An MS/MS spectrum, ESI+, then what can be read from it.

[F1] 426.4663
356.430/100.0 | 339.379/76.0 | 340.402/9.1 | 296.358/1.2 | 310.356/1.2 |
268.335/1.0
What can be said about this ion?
Composition C28H60NO+; not identified further. This scan alone may not settle the call. Much of the strong signal is not assigned to this ion. Eluted at 4092 s.

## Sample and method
Source: Homo sapiens
MS platform: LTQ Orbitrap Velos
Preparation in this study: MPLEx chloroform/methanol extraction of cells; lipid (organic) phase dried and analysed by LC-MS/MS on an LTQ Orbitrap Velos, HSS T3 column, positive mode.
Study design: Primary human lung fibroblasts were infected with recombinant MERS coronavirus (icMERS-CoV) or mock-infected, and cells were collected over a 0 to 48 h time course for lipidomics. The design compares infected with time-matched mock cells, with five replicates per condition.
Sample metadata: time: 0 h; treatment: icMERS-CoV infection; method: lipidomics LC-MS/MS, positive mode, HSS T3, LTQ Orbitrap Velos; material: primary lung fibroblasts
Study: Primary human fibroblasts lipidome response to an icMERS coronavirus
